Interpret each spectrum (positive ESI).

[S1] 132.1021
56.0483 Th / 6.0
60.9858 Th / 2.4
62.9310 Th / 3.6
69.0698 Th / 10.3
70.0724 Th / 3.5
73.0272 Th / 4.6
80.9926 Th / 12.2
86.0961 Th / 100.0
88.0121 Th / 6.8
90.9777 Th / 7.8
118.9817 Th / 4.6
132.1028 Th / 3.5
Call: [M+H]+ of C6H13NO2; a weak lead is Leucine, CC(C)CC(N)C(=O)O or something close to it. Class: Carboxylic acids and derivatives. A better scan would help confirm this. Retention 681 s.
Peaks:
  69.0698 C5H9+
  86.0961 C5H12N+
  132.1028 C6H14NO2+ (precursor)
Possible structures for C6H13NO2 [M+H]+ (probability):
  Leucine, CC(C)CC(N)C(=O)O: 0.58
  Isoleucine, CCC(C)C(N)C(=O)O: 0.11
  not listed: 0.31

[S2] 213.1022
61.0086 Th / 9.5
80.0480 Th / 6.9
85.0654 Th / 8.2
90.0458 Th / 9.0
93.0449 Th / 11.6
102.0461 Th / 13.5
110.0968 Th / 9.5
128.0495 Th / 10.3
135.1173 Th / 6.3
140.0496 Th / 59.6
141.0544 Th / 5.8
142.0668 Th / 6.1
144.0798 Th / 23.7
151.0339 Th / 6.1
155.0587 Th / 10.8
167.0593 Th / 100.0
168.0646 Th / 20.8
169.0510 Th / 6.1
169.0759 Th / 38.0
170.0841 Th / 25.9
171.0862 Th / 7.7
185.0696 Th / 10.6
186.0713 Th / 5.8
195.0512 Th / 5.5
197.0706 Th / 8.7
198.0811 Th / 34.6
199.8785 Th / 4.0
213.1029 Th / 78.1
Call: Ion formula C13H13N2O+; adduct and structure open. A better scan would help confirm this. Retention 683 s.

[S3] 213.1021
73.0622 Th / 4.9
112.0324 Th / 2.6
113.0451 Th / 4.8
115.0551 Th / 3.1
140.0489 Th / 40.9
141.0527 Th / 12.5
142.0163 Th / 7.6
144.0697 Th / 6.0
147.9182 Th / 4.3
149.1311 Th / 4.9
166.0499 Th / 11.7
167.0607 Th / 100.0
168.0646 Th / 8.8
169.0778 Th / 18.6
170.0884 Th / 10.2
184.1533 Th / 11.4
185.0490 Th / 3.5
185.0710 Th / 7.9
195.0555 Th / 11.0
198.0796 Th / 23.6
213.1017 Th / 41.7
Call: C13H13N2O+; most likely C13H12N2O as [M+H]+. No structure assigned. A better scan would help confirm this. Retention 683 s.
Peaks:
  140.0489 C10H6N+
  167.0607 C11H7N2+
  185.0710 C11H9N2O+
  198.0796 C12H10N2O+•
  213.1017 C13H13N2O+ (precursor)
Possible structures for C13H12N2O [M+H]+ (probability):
  6-Methoxyharman, COc1ccc2[nH]c3c(C)nccc3c2c1: 0.22
  Harmine, COc1ccc2c(c1)[nH]c1c(C)nccc12: 0.12
  not listed: 0.66

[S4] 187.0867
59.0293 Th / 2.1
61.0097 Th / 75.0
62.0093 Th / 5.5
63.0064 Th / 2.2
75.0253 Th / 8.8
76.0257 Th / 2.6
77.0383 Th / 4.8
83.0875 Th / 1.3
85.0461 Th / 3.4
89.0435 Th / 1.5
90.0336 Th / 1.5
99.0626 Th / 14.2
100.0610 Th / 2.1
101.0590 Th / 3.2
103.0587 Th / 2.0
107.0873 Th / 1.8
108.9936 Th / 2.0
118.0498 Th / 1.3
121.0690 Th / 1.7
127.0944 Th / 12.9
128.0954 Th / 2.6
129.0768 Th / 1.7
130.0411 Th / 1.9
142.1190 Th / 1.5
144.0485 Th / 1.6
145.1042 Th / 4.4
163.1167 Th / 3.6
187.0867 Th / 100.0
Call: Best ion formula, uncertain: C11H11N2O+. Much of the strong signal is not assigned to this ion. Retention 683 s.

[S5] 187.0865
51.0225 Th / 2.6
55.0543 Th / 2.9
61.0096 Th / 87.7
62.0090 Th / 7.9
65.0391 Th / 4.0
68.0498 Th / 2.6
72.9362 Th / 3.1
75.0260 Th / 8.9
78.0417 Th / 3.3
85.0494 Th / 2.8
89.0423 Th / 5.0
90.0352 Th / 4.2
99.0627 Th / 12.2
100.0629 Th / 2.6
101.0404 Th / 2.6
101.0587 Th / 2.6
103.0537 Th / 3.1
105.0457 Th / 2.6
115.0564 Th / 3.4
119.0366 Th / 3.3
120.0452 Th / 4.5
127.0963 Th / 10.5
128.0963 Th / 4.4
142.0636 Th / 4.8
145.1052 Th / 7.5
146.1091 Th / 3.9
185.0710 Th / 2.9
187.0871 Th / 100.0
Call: Best ion formula, uncertain: C11H11N2O+. Much of the strong signal is not assigned to this ion. Retention 684 s.

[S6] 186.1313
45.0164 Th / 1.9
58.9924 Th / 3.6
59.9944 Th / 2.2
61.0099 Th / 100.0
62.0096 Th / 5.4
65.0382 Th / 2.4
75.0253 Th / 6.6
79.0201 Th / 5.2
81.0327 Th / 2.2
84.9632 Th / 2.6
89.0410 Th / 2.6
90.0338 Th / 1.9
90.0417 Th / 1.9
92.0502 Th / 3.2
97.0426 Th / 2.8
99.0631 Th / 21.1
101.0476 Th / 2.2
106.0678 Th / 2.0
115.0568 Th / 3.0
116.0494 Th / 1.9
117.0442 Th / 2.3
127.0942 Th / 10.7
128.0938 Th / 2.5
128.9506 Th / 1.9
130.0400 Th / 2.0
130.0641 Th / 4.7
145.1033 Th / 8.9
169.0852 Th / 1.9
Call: Tentative formulas, best first: C10H20NS+ 0.13. Retention 685 s.

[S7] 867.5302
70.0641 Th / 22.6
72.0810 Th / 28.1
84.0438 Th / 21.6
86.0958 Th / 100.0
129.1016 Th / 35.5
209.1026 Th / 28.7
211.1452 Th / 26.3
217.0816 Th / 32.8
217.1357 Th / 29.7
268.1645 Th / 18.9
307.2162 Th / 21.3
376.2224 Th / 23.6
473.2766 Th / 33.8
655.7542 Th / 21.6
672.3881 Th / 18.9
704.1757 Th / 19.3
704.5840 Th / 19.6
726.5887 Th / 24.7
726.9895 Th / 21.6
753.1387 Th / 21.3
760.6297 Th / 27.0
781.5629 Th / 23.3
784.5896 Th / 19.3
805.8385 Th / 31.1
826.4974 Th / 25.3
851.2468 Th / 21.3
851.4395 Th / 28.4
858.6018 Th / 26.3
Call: Low-mass fragments fit 86.0958 C5H12N+, 84.0438 C4H6NO+, 72.0810 C4H10N+. Commonly read as 86.0958 (leucine or isoleucine immonium), 84.0438 (glutamate or glutamine fragment), though other structures fit. Retention 686 s.

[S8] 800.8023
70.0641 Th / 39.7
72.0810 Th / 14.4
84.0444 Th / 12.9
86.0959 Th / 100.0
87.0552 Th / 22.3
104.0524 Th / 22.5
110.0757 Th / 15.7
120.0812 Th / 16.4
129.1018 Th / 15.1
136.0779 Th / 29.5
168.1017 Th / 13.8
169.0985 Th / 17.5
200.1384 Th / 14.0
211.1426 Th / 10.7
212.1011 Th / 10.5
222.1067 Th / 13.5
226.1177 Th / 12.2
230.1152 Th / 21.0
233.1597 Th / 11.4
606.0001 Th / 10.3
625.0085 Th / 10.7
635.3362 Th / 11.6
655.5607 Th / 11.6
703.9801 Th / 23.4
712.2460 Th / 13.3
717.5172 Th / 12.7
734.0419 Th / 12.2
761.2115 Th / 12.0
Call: Low-mass fragments fit 120.0812 C8H10N+, 87.0552 C3H7N2O+, 86.0959 C5H12N+, 84.0444 C4H6NO+, 72.0810 C4H10N+. Commonly read as 120.0812 (phenylalanine immonium), 86.0959 (leucine or isoleucine immonium), though other structures fit. Retention 686 s.

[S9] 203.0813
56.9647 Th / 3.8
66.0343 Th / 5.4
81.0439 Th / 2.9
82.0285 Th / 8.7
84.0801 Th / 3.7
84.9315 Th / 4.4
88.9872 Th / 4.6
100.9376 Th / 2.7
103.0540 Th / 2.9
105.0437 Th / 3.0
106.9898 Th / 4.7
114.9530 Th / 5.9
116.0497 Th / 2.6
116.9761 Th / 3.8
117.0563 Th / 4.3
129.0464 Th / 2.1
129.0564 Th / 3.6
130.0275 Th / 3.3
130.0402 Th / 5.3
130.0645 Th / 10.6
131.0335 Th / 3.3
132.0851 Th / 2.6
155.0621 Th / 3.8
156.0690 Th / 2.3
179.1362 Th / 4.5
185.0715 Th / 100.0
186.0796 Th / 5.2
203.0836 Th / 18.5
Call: Tentatively Vasicinone, O=c1c2ccccc2nc2n1CCC2O (C11H10N2O2, [M+H]+). A better scan would help confirm this. Retention 686 s.
Peaks:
  66.0343 C4H4N+
  82.0285 C4H4NO+
  130.0645 C9H8N+
  185.0715 C11H9N2O+
  203.0836 C11H11N2O2+ (precursor)
Possible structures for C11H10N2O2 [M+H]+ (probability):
  Vasicinone, O=c1c2ccccc2nc2n1CCC2O: 0.53
  not listed: 0.47

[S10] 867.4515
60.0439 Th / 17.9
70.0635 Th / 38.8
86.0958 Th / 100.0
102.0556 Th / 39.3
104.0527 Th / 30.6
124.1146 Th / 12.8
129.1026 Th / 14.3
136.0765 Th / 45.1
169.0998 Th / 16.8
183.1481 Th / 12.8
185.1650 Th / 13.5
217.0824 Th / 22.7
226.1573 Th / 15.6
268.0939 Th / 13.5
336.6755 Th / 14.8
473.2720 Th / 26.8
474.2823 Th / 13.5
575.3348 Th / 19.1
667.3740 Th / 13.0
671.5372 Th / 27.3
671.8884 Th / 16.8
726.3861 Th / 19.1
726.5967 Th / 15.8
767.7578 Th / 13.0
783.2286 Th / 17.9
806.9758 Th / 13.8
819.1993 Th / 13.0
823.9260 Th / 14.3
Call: Low-mass fragments fit 136.0765 C8H10NO+, 129.1026 C6H13N2O+, 102.0556 C4H8NO2+, 86.0958 C5H12N+, 60.0439 C2H6NO+. Commonly read as 136.0765 (tyrosine immonium), 86.0958 (leucine or isoleucine immonium), though other structures fit. Retention 686 s.

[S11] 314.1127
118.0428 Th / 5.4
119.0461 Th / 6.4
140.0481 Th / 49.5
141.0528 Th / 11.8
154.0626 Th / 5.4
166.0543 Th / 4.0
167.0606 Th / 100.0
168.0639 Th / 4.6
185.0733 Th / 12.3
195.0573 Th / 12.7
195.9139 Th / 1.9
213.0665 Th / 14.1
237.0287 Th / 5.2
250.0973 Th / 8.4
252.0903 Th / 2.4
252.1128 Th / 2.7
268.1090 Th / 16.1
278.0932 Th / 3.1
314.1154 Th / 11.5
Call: Tentatively CC(O)C(NC(=O)c1cc2c(cn1)[nH]c1ccccc12)C(=O)O (C16H15N3O4, [M+H]+). Retention 687 s.
Peaks:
  119.0461 C3H7N2O3+
  167.0606 C11H7N2+
  213.0665 C12H9N2O2+
  250.0973 C15H12N3O+
  268.1090 C15H14N3O2+
  314.1154 C16H16N3O4+ (precursor)
Possible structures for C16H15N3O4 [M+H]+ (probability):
  CC(O)C(NC(=O)c1cc2c(cn1)[nH]c1ccccc12)C(=O)O: 0.51
  not listed: 0.49

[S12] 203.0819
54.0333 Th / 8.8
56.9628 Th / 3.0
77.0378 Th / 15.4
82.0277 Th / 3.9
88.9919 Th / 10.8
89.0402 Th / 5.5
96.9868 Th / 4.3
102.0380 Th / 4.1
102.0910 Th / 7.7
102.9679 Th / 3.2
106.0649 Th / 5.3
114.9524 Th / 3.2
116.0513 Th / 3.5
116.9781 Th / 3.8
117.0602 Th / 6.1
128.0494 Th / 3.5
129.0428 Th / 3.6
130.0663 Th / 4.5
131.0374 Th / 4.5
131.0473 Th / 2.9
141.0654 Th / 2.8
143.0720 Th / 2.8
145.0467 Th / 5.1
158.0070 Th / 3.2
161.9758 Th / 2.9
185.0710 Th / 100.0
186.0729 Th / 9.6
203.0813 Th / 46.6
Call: Tentatively Vasicinone, O=c1c2ccccc2nc2n1CCC2O (C11H10N2O2, [M+H]+). Retention 687 s.
Peaks:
  54.0333 C3H4N+
  77.0378 C6H5+
  106.0649 C7H8N+
  185.0710 C11H9N2O+
  203.0813 C11H11N2O2+ (precursor)
Possible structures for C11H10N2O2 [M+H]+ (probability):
  Vasicinone, O=c1c2ccccc2nc2n1CCC2O: 0.57
  not listed: 0.43

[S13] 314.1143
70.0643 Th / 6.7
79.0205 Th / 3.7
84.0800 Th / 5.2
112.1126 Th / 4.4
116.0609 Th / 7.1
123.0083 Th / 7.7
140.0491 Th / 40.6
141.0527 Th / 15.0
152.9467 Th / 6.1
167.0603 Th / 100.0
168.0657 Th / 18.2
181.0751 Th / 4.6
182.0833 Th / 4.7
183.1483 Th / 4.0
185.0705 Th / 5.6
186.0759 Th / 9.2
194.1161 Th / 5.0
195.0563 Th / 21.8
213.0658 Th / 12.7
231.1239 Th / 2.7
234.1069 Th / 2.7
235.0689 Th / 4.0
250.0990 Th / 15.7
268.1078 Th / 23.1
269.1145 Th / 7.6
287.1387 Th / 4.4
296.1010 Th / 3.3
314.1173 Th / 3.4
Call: Tentatively CC(O)C(NC(=O)c1cc2c(cn1)[nH]c1ccccc12)C(=O)O (C16H15N3O4, [M+H]+). Retention 687 s.
Peaks:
  70.0643 C4H8N+
  84.0800 C5H10N+
  140.0491 C10H6N+
  167.0603 C11H7N2+
  185.0705 C11H9N2O+
  186.0759 C8H12NO4+
  195.0563 C12H7N2O+
  213.0658 C12H9N2O2+
  250.0990 C15H12N3O+
  268.1078 C15H14N3O2+
  314.1173 C16H16N3O4+ (precursor)
Possible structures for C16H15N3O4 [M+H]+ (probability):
  CC(O)C(NC(=O)c1cc2c(cn1)[nH]c1ccccc12)C(=O)O: 0.50
  not listed: 0.50

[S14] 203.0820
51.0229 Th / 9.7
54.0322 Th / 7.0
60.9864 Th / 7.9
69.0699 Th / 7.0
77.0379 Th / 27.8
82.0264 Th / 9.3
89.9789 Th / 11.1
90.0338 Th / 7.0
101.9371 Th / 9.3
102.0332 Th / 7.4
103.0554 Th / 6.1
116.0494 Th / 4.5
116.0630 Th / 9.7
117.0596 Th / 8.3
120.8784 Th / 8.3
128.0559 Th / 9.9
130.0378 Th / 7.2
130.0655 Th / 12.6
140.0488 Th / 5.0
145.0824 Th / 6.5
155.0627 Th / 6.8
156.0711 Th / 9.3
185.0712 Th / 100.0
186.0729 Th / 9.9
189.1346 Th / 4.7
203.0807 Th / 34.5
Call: Tentatively Vasicinone, O=c1c2ccccc2nc2n1CCC2O (C11H10N2O2, [M+H]+). Retention 687 s.
Peaks:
  51.0229 C4H3+
  77.0379 C6H5+
  90.0338 C6H4N+
  102.0332 C7H4N+
  116.0494 C8H6N+
  130.0655 C9H8N+
  140.0488 C10H6N+
  185.0712 C11H9N2O+
  203.0807 C11H11N2O2+ (precursor)
Possible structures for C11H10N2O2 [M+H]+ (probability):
  Vasicinone, O=c1c2ccccc2nc2n1CCC2O: 0.61
  not listed: 0.39

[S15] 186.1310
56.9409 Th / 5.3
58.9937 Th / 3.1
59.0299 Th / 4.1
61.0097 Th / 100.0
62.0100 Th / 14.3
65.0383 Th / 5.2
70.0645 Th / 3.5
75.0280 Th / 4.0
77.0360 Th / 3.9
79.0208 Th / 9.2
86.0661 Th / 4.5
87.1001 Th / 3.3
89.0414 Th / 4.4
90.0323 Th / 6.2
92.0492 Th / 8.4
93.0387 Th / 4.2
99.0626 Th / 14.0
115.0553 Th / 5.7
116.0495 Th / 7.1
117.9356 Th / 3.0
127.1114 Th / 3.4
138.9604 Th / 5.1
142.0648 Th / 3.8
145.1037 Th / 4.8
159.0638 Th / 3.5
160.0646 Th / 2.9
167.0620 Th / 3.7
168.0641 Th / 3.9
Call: Not annotated. Retention 687 s.

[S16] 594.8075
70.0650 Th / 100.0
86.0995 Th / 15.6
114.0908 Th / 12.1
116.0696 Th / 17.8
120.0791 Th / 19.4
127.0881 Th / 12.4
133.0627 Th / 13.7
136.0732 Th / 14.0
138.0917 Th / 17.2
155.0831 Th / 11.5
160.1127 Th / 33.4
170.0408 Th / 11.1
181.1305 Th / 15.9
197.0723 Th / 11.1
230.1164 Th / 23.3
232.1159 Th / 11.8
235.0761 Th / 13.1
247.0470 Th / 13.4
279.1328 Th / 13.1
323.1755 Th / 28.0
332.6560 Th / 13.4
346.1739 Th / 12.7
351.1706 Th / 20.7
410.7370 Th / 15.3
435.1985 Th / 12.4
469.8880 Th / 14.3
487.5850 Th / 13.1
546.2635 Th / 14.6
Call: Low-mass fragments fit 160.1127 C11H14N+, 138.0917 C8H12NO+, 70.0650 C4H8N+. Commonly read as 70.0650 (proline immonium), though other structures fit. Retention 689 s.

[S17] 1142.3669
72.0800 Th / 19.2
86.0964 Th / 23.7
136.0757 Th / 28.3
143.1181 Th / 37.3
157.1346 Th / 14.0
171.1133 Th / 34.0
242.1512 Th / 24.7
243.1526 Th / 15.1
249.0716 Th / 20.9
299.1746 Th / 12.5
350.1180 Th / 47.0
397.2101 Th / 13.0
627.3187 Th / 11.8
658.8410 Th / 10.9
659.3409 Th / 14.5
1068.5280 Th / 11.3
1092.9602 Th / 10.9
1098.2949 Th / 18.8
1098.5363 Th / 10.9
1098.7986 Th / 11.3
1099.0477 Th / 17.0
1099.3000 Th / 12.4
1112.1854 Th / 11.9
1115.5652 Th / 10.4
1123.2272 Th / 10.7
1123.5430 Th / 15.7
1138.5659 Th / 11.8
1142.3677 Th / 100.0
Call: Low-mass fragments fit 143.1181 C7H15N2O+, 136.0757 C8H10NO+, 86.0964 C5H12N+. Commonly read as 136.0757 (tyrosine immonium), 86.0964 (leucine or isoleucine immonium), though other structures fit. Retention 691 s.

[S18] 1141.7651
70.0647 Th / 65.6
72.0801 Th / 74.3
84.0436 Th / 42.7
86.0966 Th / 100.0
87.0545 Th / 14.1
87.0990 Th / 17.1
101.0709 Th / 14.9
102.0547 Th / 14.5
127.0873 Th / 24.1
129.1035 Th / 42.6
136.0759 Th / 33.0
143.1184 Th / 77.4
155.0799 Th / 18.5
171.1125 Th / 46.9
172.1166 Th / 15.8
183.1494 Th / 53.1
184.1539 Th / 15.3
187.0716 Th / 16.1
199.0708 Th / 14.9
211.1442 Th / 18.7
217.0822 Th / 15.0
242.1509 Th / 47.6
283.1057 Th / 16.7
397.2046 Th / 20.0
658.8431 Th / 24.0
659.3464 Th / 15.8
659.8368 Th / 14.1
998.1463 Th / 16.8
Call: Low-mass fragments fit 143.1184 C7H15N2O+, 136.0759 C8H10NO+, 127.0873 C6H11N2O+, 102.0547 C4H8NO2+, 101.0709 C4H9N2O+, 86.0966 C5H12N+, 84.0436 C4H6NO+, 72.0801 C4H10N+, 70.0647 C4H8N+. Commonly read as 136.0759 (tyrosine immonium), 86.0966 (leucine or isoleucine immonium), 84.0436 (glutamate or glutamine fragment), though other structures fit. Retention 691 s.

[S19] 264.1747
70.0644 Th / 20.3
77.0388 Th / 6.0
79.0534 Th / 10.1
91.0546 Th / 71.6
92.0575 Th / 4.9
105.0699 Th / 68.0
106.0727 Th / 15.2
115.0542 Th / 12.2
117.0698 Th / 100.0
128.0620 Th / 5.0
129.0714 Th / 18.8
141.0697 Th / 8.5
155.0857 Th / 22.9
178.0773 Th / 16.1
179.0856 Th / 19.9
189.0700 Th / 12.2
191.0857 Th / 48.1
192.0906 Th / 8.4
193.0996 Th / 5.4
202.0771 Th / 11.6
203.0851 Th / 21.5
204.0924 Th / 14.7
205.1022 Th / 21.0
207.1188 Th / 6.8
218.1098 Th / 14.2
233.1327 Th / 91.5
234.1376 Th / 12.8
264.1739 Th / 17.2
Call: Likely Nortriptyline, CNCCC=C1c2ccccc2CCc2ccccc21 (C19H21N, [M+H]+). Class: Dibenzocycloheptenes. Retention 692 s.
Peaks:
  70.0644 C4H8N+
  77.0388 C6H5+ phenyl
  79.0534 C6H7+
  91.0546 C7H7+ benzyl/tropylium
  105.0699 C8H9+
  115.0542 C9H7+
  117.0698 C9H9+
  141.0697 C11H9+
  155.0857 C12H11+
  178.0773 C14H10+•
  179.0856 C14H11+
  191.0857 C15H11+
  205.1022 C16H13+ (piece *C=C1c2ccccc2CCc2ccccc21)
  218.1098 C17H14+•
  233.1327 C18H17+
  264.1739 C19H22N+ (precursor)
Possible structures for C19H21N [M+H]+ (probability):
  Nortriptyline, CNCCC=C1c2ccccc2CCc2ccccc21: 0.72
  not listed: 0.28

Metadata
Organism or sample type: Pseudomonas aeruginosa
Mass spectrometer: timsTOF Pro
Preparation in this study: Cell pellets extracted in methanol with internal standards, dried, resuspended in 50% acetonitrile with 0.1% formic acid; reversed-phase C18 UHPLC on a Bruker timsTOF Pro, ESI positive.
Material: bacterial cell pellet
Method: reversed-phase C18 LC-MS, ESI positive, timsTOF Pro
Time: grown to OD600 about 2
Strain: isolate Psae1439
Extract: methanol
Medium: LB medium
Data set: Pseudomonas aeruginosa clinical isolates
Keywords: Pseudomonas aeruginosa
Repository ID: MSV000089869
